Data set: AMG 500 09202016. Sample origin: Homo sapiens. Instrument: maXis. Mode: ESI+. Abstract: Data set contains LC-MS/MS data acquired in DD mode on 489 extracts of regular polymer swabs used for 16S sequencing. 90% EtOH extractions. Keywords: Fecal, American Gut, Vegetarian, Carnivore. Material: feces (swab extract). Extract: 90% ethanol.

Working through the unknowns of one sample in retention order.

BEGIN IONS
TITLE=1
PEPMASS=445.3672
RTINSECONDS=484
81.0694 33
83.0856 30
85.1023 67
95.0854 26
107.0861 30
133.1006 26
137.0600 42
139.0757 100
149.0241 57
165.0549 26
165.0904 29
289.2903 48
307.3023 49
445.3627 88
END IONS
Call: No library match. No confident formula. Fragments with one fitting formula: 139.0757 C8H11O2+, 133.1006 C10H13+, 107.0861 C8H11+, 95.0854 C7H11+, 83.0856 C6H11+, 81.0694 C6H9+.

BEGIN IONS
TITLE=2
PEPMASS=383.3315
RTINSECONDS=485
83.0876 4
95.0861 5 C7H11+
97.0652 31 C6H9O+
109.0654 37 C7H9O+
121.0628 8
123.0804 5 C8H11O+
133.1001 5
142.0805 4
159.1139 5
173.0963 8 C12H13O+
340.3611 7
366.3676 5
381.3203 4
383.3313 100 C27H43O+ (precursor)
END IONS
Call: Tentative composition C27H43O+. Likely class: Steroids and steroid derivatives. This scan alone may not settle the call.
Candidates for C27H42O [M+H]+, with the chance of each: CC(=CCCC(C)C)C1CCC2C3CCC4=CC(=O)CCC4(C)C3CCC12C, p=0.06 | CCCCC=CC(C)C1CCC2C3CCC4=CC(=O)CCC4(C)C3CCC12C, p=0.04 | CCC(C)C=CC(C)C1CCC2C3CCC4=CC(=O)CCC4(C)C3CCC12C, p=0.03 | C=C(C)CCCC(C)C1CCC2C3CCC4=CC(=O)CCC4(C)C3CCC12C, p=0.03 | none of these, p=0.84

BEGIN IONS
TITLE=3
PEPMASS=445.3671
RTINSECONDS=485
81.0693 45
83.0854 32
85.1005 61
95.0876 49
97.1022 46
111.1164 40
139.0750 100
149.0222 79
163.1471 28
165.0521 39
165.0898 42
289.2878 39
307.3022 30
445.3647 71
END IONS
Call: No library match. No confident formula. Fragments with one fitting formula: 111.1164 C8H15+, 85.1005 C6H13+, 83.0854 C6H11+, 81.0693 C6H9+.

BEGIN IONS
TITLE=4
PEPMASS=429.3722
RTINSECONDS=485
135.0810 3 C9H11O+
149.0961 5 C10H13O+
163.1114 10 C11H15O+
165.0908 58 C10H13O2+
166.0949 3
177.0894 9
191.1077 9
205.1232 9 C13H17O2+
215.1415 3
219.1382 4 C14H19O2+
275.1991 3
303.2274 3
411.3616 4 C29H47O+ loss of H2O
429.3719 100 C29H49O2+ (precursor)
END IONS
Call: C29H49O2+; most likely C29H48O2 as [M+H]+. No structure assigned. Likely class: Prenol lipids.
Candidates for C29H48O2 [M+H]+, with the chance of each: C=C(C)CCCC(C)CCCC(C)CCCC1(C)CCc2c(C)c(O)c(C)c(C)c2O1, p=0.30 | C=C(C)C(CCC(C)CCCC(C)C)CCC1(C)CCc2c(C)c(O)c(C)c(C)c2O1, p=0.03 | none of these, p=0.67

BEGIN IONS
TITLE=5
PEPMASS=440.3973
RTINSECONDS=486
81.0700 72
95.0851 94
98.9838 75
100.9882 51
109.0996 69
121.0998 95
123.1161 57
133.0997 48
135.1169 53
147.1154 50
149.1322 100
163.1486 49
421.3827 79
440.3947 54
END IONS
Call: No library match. No confident formula. Fragments with one fitting formula: 163.1486 C12H19+, 149.1322 C11H17+, 135.1169 C10H15+, 123.1161 C9H15+, 95.0851 C7H11+, 81.0700 C6H9+.

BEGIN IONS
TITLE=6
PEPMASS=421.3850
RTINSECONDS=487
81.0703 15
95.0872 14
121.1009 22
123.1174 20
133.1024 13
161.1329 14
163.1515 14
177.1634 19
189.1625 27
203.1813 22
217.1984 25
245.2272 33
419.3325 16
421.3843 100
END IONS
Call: Tentative composition C31H49+. This scan alone may not settle the call.

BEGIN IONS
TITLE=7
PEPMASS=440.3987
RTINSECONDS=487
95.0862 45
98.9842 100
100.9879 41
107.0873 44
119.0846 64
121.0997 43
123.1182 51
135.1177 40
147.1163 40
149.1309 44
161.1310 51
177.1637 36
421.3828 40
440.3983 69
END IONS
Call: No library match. No confident formula. Fragments with one fitting formula: 147.1163 C11H15+, 95.0862 C7H11+.

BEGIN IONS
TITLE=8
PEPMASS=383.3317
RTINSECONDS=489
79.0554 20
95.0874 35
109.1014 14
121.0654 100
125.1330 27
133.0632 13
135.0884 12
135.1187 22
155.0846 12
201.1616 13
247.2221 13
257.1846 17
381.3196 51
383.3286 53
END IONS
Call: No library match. No confident formula. Fragments with one fitting formula: 125.1330 C9H17+, 121.0654 C8H9O+, 109.1014 C8H13+.

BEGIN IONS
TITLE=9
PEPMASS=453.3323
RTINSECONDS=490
98.9829 7
187.0361 100 C9H8NaO3+
187.0739 4 C10H12NaO2+
188.0420 5
205.0466 8
450.3761 8
451.3987 7
453.3343 90 C28H46NaO3+ (precursor)
END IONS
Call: Tentative composition C28H46NaO3+. This ion alone may not settle the call.

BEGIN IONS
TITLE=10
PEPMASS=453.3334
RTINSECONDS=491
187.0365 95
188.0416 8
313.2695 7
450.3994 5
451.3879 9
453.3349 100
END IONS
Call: Tentative composition C30H45O3+. This scan alone may not settle the call.

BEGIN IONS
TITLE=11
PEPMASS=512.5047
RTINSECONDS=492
142.0268 6
242.2479 15 C15H32NO+
252.2681 15 C17H34N+
256.2619 9
270.2763 26
271.2794 6
288.2879 11
476.4842 8 C32H62NO+ loss of 2 H2O
494.4915 100 C32H64NO2+ loss of H2O
495.4967 36
496.5048 5
512.4997 36 C32H66NO3+ (precursor)
END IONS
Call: C32H66NO3+; most likely C32H65NO3 as [M+H]+. No structure assigned. This scan alone may not settle the call.

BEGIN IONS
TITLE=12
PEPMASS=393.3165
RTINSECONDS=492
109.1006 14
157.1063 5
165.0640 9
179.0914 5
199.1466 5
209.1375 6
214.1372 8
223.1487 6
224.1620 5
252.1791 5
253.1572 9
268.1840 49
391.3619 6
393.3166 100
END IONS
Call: Tentative composition C28H41O+. This scan alone may not settle the call.

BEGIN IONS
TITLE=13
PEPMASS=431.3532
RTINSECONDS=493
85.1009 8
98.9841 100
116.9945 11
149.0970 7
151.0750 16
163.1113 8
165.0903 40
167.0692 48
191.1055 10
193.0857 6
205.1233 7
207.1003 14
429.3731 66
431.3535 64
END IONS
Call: Tentative composition C28H47O3+. This scan alone may not settle the call.

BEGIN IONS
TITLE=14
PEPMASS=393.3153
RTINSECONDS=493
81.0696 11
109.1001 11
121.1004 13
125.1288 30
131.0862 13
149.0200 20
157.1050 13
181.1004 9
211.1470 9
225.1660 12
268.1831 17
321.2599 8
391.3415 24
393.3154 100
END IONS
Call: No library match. No confident formula. Fragments with one fitting formula: 131.0862 C10H11+, 81.0696 C6H9+.

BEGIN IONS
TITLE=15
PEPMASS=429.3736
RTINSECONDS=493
149.0959 8 C10H13O+
151.0760 8 C9H11O2+
163.1108 9 C11H15O+
165.0908 56 C10H13O2+
166.0957 5
167.0715 21
177.0900 7
191.1043 5
203.1059 5 C13H15O2+
205.1244 11
219.1362 4
247.1707 4
427.4018 9
429.3736 100 C29H49O2+ (precursor)
END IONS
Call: Ion formula C29H49O2+; adduct and structure open. This scan alone may not settle the call.

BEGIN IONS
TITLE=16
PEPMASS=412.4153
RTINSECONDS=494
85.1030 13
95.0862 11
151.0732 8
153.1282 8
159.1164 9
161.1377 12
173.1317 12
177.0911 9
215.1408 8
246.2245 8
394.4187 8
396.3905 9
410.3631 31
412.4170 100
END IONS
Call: Ion formula C26H54NO2+; adduct and structure open. This scan alone may not settle the call.

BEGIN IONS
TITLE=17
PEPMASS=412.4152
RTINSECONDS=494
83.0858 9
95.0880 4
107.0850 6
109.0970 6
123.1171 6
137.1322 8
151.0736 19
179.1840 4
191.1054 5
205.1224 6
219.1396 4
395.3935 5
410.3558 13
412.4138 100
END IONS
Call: Ion formula C26H54NO2+; adduct and structure open. This scan alone may not settle the call.

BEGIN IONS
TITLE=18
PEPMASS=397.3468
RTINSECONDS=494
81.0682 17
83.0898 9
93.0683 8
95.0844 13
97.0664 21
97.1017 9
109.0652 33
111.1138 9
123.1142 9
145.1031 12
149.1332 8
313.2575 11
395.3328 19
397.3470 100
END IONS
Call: Tentative composition C28H45O+.

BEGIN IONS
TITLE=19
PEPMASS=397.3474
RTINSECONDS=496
95.0853 5 C7H11+
97.0643 31 C6H9O+
109.0644 22 C7H9O+
109.1046 3
121.1009 3 C9H13+
133.1002 4
173.1066 3
187.1454 3
231.1745 3 C16H23O+ loss of C12H22
313.2588 4
379.3317 3
395.3279 3
395.3575 4
397.3471 100 C28H45O+ (precursor)
END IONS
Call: Tentative composition C28H45O+. Likely class: Steroids and steroid derivatives.
Candidates for C28H44O [M+H]+, with the chance of each: C=CC(C)CCCC(C)C1CCC2C3CCC4=CC(=O)CCC4(C)C3CCC12C, p=0.15 | C=C(C)C(C)CCC(C)C1CCC2C3CCC4=CC(=O)CCC4(C)C3CCC12C, p=0.12 | CC(C)=C(C)CCC(C)C1CCC2C3CCC4=CC(=O)CCC4(C)C3CCC12C, p=0.08 | CC(C)C(C)C=CC(C)C1CCC2C3CCC4=CC(=O)CCC4(C)C3CCC12C, p=0.05 | Ergosta-4,24(28)-dien-3-one, C=C(CCC(C)C1CCC2C3CCC4=CC(=O)CCC4(C)C3CCC12C)C(C)C, p=0.04 | none of these, p=0.56

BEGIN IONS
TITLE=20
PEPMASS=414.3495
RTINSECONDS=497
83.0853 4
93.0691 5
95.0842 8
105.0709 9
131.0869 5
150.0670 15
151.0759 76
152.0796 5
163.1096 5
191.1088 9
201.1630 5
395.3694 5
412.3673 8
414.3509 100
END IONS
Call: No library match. Candidate ion formulas, none certain: C24H49NO2P+, score 0.12. Fragments with one fitting formula: 151.0759 C9H11O2+, 83.0853 C6H11+.

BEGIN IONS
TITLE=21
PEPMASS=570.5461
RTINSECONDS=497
81.0707 6 C6H9+
95.0856 7 C7H11+
254.2838 7 C17H36N+
255.2886 6
266.2844 19 C18H36N+
284.2949 41 C18H38NO+
285.2991 7
286.2765 6
302.3080 6
534.5236 13 C35H68NO2+ loss of 2 H2O
535.5289 5
552.5369 100 C35H70NO3+ loss of H2O
553.5403 30
570.5477 63 C35H72NO4+ (precursor)
END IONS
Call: A weak lead: Cer 35:0;O3, C35H71NO4, [M+H]+.

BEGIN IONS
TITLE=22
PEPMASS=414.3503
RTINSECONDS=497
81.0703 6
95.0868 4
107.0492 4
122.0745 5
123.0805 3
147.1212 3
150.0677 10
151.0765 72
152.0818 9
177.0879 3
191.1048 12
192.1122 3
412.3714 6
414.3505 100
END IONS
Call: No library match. No confident formula. Fragments with one fitting formula: 107.0492 C7H7O+, 81.0703 C6H9+.

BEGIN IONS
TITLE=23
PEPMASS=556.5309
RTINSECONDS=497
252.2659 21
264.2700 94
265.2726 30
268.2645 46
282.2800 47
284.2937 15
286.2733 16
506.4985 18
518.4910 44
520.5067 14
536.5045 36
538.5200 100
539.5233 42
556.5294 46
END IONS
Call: A weak lead: Cer 34:0;O3, C34H69NO4, [M+H]+.

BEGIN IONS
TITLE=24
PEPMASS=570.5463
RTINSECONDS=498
266.2839 15 C18H36N+
268.2599 4
284.2944 29 C18H38NO+
285.2998 4
286.2719 5
302.3058 6 C18H40NO2+
534.5239 15 C35H68NO2+ loss of 2 H2O
552.5350 100 C35H70NO3+ loss of H2O
553.5392 35
554.5427 7
570.5459 69 C35H72NO4+ (precursor)
END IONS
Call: A weak lead: Cer 35:0;O3, C35H71NO4, [M+H]+.

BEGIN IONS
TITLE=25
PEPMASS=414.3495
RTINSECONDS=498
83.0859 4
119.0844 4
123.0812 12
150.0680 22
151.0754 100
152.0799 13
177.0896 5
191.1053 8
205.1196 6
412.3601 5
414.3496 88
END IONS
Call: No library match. Candidate ion formulas, none certain: C24H49NO2P+, score 0.11. Fragments with one fitting formula: 123.0812 C8H11O+.

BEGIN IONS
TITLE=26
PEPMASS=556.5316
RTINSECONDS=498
95.0854 15 C7H11+
252.2672 29
264.2690 100 C18H34N+
265.2708 21
268.2641 29 C17H34NO+
282.2774 20
300.2864 12
518.4919 28
520.5134 13
536.5010 27
537.5065 13
538.5174 55 C34H68NO3+ loss of H2O
539.5275 14
556.5275 33 C34H70NO4+ (precursor)
END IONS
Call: A weak lead: Cer 34:0;O3, C34H69NO4, [M+H]+.

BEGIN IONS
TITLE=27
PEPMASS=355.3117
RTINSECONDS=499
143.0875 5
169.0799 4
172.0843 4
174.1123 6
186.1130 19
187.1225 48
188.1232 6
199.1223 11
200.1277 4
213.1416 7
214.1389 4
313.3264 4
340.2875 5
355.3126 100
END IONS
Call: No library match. No confident formula.

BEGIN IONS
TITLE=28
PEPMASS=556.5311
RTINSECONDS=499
252.2677 18 C17H34N+
264.2679 100 C18H34N+
265.2717 23
268.2650 13
282.2796 23 C18H36NO+
283.2824 6
300.2898 8 C18H38NO2+
506.4879 10
518.4938 22
519.4954 7
536.5028 26
538.5193 32 C34H68NO3+ loss of H2O
539.5222 10
556.5302 12 C34H70NO4+ (precursor)
END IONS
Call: A weak lead: Cer 34:0;O3, C34H69NO4, [M+H]+.

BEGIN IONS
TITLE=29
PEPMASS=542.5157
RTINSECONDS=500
95.0856 7 C7H11+
111.1171 5 C8H15+
240.2726 7
252.2693 23 C17H34N+
270.2773 29
271.2791 5
272.2592 13 C16H34NO2+
328.2858 9 C19H38NO3+
506.4976 11
521.5167 7
524.5055 100 C33H66NO3+ loss of H2O
525.5088 34
540.5589 6
542.5156 23 C33H68NO4+ (precursor)
END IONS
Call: A weak lead: Cer 33:0;O3, C33H67NO4, [M+H]+. This scan alone may not settle the call.
